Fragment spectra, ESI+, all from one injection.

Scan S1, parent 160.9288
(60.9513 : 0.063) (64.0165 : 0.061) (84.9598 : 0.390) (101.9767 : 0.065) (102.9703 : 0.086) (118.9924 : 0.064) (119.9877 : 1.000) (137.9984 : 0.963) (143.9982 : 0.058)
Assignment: Likely inorganic or metal-containing ion. Estimated probability 0.80. tR 0.2 min.

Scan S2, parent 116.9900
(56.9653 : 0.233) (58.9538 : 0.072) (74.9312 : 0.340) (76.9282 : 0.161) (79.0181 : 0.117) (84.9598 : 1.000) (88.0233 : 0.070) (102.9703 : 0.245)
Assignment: Likely inorganic or metal-containing ion. Estimated probability 0.80. tR 0.3 min.

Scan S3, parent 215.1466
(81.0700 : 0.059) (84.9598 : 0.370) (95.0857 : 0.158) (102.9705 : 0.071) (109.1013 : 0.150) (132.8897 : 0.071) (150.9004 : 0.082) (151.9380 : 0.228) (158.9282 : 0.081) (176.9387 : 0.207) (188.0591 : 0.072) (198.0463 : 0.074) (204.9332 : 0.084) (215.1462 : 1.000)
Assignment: Tentative composition C12H23OS+. The call may need more than this one scan. tR 1.1 min.

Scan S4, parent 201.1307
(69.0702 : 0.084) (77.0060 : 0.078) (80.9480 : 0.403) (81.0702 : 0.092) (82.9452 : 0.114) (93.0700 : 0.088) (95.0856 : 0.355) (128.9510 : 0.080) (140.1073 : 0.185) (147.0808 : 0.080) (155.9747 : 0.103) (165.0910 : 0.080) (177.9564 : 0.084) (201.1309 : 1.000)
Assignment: Composition C11H21OS+; not identified further. A better scan would help confirm this. tR 0.7 min.

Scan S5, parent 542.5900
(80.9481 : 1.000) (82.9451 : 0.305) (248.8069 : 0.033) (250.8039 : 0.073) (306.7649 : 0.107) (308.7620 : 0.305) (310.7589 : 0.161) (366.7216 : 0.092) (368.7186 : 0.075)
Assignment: Likely inorganic or metal-containing ion. Estimated probability 0.80. tR 0.3 min.

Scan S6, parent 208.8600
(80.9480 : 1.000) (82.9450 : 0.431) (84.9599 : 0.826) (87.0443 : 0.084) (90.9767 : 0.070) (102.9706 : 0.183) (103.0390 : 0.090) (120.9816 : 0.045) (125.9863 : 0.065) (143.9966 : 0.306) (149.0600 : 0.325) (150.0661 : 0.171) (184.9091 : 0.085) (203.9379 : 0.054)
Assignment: Likely inorganic or metal-containing ion. Estimated probability 0.80. tR 0.5 min.

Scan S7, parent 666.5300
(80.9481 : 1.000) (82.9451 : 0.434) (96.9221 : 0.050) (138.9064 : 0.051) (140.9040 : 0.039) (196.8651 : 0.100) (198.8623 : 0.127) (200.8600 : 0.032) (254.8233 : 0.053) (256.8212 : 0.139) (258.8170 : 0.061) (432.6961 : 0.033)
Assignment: Likely inorganic or metal-containing ion. Estimated probability 0.80. tR 0.3 min.

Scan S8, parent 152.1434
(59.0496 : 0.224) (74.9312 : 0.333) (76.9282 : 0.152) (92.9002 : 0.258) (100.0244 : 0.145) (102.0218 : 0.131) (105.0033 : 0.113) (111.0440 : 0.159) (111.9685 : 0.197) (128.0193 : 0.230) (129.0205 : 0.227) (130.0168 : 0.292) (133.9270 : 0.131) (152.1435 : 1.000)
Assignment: Tentative composition C10H18N+. Some main peaks are unassigned, so the spectrum may be mixed. tR 0.6 min.

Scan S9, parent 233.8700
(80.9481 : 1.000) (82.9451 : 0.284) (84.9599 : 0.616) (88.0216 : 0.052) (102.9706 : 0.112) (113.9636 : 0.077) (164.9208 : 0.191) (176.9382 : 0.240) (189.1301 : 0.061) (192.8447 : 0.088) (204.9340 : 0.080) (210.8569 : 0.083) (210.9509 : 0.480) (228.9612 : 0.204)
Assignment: Likely inorganic or metal-containing ion. Estimated probability 0.80. tR 0.5 min.

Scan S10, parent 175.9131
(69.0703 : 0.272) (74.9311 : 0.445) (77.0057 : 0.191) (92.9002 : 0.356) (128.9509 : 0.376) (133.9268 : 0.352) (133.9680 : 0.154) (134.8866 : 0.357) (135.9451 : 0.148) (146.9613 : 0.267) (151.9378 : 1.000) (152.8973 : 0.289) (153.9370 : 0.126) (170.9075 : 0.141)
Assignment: Likely inorganic or metal-containing ion. Estimated probability 0.80. tR 0.5 min.

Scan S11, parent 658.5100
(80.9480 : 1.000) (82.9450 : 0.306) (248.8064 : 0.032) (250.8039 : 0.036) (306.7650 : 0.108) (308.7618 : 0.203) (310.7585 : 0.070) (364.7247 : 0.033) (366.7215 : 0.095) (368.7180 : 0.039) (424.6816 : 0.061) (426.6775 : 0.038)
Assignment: Likely inorganic or metal-containing ion. Estimated probability 0.80. tR 0.3 min.

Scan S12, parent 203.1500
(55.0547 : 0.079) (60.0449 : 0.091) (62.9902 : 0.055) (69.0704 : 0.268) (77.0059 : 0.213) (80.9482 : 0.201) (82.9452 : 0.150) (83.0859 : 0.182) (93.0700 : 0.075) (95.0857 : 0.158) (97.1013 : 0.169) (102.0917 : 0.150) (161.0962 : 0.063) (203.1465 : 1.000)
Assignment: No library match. No confident formula. By mass alone: 93.0700 C7H9+, 60.0449 C2H6NO+. tR 0.7 min.

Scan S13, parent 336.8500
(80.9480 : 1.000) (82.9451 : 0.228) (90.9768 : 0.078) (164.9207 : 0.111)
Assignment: Likely inorganic or metal-containing ion. Estimated probability 0.80. tR 0.4 min.

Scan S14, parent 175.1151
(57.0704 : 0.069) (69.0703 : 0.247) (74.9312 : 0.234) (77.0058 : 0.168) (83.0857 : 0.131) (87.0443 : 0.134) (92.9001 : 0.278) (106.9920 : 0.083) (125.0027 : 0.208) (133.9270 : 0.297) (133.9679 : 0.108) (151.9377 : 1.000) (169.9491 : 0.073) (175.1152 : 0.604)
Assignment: Tentative composition C9H19OS+. Some main peaks are unassigned, so the spectrum may be mixed. tR 0.2 min.

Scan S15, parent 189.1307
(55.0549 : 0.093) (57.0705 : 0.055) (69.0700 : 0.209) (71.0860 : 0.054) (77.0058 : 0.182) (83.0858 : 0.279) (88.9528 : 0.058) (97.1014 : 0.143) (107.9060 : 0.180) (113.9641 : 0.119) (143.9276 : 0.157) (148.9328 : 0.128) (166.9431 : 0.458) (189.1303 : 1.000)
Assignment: C10H21OS+; most likely C10H20OS as [M+H]+. No structure assigned. tR 0.5 min.

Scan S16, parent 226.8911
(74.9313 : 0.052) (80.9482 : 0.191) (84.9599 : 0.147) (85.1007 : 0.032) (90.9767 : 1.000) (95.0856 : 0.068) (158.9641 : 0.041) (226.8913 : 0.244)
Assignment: Likely inorganic or metal-containing ion. Estimated probability 0.80. tR 0.4 min.

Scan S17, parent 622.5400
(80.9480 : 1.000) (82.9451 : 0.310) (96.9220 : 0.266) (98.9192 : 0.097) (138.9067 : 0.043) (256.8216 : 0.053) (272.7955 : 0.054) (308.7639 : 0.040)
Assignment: Likely inorganic or metal-containing ion. Estimated probability 0.80. tR 0.3 min.

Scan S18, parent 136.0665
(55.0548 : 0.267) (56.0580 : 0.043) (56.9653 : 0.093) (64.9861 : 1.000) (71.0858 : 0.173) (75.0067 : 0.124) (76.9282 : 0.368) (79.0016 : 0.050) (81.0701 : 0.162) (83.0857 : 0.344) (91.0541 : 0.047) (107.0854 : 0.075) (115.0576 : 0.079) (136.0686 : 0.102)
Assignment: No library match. No confident formula. By mass alone: 71.0858 C5H11+. tR 1.2 min.

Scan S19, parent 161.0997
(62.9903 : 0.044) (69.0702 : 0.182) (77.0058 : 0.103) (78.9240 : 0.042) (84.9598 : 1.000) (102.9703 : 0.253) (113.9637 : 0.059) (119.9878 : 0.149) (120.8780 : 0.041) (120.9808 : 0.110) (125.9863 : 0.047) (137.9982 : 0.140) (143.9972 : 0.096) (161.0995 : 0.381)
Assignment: C8H17OS+; most likely C8H16OS as [M+H]+. No structure assigned. Some main peaks are unassigned, so the spectrum may be mixed. tR 0.4 min.

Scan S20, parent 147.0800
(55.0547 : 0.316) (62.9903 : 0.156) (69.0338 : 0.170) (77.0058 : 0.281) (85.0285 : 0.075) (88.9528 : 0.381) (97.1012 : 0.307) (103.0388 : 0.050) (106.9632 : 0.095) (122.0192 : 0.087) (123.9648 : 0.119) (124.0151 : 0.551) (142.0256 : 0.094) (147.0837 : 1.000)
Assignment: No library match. No confident formula. Neutral losses: C6H6 to 69.0338. By mass alone: 97.1012 C7H13+, 55.0547 C4H7+. tR 1.0 min.

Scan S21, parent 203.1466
(55.0547 : 0.060)(C4H7+) (60.0449 : 0.078) (69.0703 : 0.208)(C5H9+) (71.0859 : 0.062)(C5H11+) (77.0058 : 0.214)(C2H5OS+) (80.9479 : 0.086) (82.9451 : 0.076) (83.0857 : 0.205)(C6H11+) (91.0211 : 0.079)(C3H7OS+) (97.1012 : 0.275)(C7H13+) (102.0912 : 0.091) (111.0440 : 0.060) (161.0968 : 0.063) (203.1465 : 1.000)(precursor)
Assignment: C11H23OS+; most likely C11H22OS as [M+H]+. No structure assigned. Estimated probability 0.74. tR 0.8 min.
Chance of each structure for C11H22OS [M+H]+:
  CCCCCCCCCCC=S=O (in silico) 0.14
  something else 0.86

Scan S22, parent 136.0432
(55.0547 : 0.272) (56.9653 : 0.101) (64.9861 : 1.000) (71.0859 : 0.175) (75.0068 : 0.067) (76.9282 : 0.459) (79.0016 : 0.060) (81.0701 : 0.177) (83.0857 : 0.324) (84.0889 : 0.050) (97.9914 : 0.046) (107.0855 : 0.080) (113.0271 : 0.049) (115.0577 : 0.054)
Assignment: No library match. No confident formula. By mass alone: 55.0547 C4H7+. tR 1.2 min.

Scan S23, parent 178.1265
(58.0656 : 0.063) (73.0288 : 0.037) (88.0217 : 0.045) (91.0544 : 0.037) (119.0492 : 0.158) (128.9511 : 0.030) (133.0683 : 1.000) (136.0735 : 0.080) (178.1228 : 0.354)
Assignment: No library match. Tentative formulas, best first: C8H20NOS+, score 0.49. Neutral losses: C2H7N to 133.0683. By mass alone: 58.0656 C3H8N+. tR 1.0 min.

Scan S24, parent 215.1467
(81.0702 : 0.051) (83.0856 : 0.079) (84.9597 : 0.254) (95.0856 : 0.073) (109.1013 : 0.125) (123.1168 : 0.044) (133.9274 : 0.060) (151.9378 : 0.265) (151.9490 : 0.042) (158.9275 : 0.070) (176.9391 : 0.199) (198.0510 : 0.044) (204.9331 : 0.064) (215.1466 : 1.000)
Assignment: Tentative composition C12H23OS+. The call may need more than this one scan. tR 0.1 min.

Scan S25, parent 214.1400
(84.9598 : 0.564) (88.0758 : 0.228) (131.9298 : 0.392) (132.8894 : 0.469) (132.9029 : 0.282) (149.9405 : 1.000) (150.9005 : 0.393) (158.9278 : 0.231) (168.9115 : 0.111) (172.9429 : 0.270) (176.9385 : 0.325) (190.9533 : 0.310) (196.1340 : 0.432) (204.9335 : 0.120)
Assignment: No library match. No confident formula. By mass alone: 88.0758 C4H10NO+. tR 0.6 min.

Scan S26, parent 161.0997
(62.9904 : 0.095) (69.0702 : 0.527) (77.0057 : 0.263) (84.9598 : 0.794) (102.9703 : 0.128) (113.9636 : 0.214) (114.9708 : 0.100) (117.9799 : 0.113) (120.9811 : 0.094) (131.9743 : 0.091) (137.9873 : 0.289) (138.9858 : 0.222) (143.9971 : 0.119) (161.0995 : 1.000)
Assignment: C8H17OS+; most likely C8H16OS as [M+H]+. No structure assigned. Some main peaks are unassigned, so the spectrum may be mixed. tR 1.1 min.

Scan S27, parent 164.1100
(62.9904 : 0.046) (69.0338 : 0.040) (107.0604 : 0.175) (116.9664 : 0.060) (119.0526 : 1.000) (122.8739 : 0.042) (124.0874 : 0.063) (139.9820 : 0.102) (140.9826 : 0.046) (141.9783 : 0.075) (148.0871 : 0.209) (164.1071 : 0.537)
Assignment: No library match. Tentative formulas, best first: C7H18NOS+, score 0.39. Neutral losses: C2H7N to 119.0526. tR 0.5 min.

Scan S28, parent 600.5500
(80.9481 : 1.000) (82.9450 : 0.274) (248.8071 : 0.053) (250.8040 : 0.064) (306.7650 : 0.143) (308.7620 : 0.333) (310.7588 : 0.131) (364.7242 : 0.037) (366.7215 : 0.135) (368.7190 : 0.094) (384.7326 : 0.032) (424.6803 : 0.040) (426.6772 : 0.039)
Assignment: Likely inorganic or metal-containing ion. Estimated probability 0.80. tR 0.3 min.

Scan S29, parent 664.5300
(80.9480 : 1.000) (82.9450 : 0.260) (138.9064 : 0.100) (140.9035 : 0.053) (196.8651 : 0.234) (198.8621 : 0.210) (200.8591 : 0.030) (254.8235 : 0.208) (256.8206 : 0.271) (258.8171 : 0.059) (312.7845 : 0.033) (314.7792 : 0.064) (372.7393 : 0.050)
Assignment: Likely inorganic or metal-containing ion. Estimated probability 0.80. tR 0.3 min.

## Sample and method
Source given for the study: environmental samples
MS platform: Q Exactive
Preparation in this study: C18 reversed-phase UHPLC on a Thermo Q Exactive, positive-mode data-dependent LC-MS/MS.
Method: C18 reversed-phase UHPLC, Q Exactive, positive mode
Study: EMP 500 Metabolomics
Tags: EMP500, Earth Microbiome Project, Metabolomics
